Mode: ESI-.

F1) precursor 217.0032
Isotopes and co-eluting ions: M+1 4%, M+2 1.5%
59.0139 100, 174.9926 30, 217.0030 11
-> Mass differences fit C2H2O to 174.9926. Tentative formulas, best first: C4H11O6P2- (score 0.75, explains 78%); C5H5N4O4S- (score 0.11, explains 78%). Top candidate: [M-H]- of C4H12O6P2. Under C4H11O6P2-: fragments: 174.9926 C2H9O5P2-, 59.0139 C2H3O2-. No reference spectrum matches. tR 11.2 min. CE 77.

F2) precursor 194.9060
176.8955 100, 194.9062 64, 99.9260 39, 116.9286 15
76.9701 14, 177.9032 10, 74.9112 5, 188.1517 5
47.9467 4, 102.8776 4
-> Likely inorganic or metal-containing ion. Estimated probability 0.80. tR 11.2 min. CE 77.

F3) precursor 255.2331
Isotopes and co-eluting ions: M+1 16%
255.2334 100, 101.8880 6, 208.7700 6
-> Composition C16H31O2-; not identified further. This scan alone may not settle the call. tR 11.2 min. CE 77.

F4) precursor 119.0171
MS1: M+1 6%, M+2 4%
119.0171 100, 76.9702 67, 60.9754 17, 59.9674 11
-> Ion formula probably C4H7O2S-. Estimated probability 0.51. tR 11.3 min. CE 77.
Peak formulas, by exact mass: 60.9754 CHOS-; 76.9702 CHO2S-; 119.0171 precursor

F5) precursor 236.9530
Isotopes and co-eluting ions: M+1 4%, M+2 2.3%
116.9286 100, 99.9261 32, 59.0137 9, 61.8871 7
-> Likely inorganic or metal-containing ion. This scan alone may not settle the call. Estimated probability 0.78. tR 11.3 min. CE 77.

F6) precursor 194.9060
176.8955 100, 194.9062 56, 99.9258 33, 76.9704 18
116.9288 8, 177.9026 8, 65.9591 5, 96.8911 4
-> Likely inorganic or metal-containing ion. Estimated probability 0.80. tR 11.3 min. CE 77.

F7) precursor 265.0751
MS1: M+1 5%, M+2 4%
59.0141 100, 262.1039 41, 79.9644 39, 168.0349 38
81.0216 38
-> Ion formula probably C10H17O6S-. This scan alone may not settle the call. Much of the strong signal is not assigned to this ion. tR 11.3 min. CE 77.

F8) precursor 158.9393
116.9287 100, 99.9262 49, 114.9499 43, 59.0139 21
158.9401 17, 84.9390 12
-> Likely inorganic or metal-containing ion. Estimated probability 0.80. tR 11.3 min. CE 77.

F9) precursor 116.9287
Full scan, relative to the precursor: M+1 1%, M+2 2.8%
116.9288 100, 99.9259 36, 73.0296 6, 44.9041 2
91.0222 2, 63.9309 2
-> Likely inorganic or metal-containing ion. Estimated probability 0.65. tR 11.3 min. CE 77.

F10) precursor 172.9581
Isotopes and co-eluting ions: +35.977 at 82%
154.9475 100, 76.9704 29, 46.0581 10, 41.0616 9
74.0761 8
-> Ion formula probably C2H5O5S2-. This scan alone may not settle the call. Estimated probability 0.83. tR 11.3 min. CE 77.
Peak formulas, by exact mass: 76.9704 CHO2S-; 154.9475 C2H3O4S2-

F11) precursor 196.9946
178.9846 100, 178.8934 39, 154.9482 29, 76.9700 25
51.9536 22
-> Likely inorganic or metal-containing ion. Estimated probability 0.80. tR 11.3 min. CE 77.

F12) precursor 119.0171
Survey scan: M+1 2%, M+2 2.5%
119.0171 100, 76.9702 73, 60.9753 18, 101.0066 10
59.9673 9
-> Ion formula probably C4H7O2S-. Likely class: Sulfonyls. Estimated probability 0.51. tR 11.3 min. CE 77.
Peak formulas, by exact mass: 60.9753 CHOS-; 76.9702 CHO2S-; 101.0066 C4H5OS-; 119.0171 precursor

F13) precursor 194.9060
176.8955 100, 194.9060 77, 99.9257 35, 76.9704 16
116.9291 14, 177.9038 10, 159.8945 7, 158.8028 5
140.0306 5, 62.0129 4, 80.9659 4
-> Likely inorganic or metal-containing ion. Estimated probability 0.80. tR 11.3 min. CE 77.

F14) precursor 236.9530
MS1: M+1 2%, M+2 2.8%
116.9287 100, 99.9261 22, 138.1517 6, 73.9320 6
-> Likely inorganic or metal-containing ion. This scan alone may not settle the call. Estimated probability 0.78. tR 11.3 min. CE 77.

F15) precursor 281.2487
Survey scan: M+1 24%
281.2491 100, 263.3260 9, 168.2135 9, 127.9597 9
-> Composition C18H33O2-; not identified further. This scan alone may not settle the call. tR 11.3 min. CE 77.

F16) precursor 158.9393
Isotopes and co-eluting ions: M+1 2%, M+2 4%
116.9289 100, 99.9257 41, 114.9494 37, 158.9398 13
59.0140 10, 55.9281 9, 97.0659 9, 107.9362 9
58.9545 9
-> Likely inorganic or metal-containing ion. Estimated probability 0.80. tR 11.4 min. CE 77.

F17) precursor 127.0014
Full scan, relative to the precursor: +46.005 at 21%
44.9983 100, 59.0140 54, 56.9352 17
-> Probably not a sample metabolite as such: salt cluster ion, C3H4O4Na-. This scan alone may not settle the call. Estimated probability 0.95. tR 11.4 min. CE 77.

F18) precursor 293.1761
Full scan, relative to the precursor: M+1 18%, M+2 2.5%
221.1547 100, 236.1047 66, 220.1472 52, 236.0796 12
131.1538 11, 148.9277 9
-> Tentative formulas, best first: C17H25O4- (score 0.71, explains 72%). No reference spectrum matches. tR 11.4 min. CE 77.

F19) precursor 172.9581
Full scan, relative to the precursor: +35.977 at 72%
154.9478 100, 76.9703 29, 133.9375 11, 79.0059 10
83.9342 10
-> Ion formula probably C2H5O5S2-. Estimated probability 0.85. tR 11.4 min. CE 77.
Peak formulas, by exact mass: 76.9703 CHO2S-; 154.9478 C2H3O4S2-

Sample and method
Instrument: Thermo Orbitrap Exploris 240
Sample: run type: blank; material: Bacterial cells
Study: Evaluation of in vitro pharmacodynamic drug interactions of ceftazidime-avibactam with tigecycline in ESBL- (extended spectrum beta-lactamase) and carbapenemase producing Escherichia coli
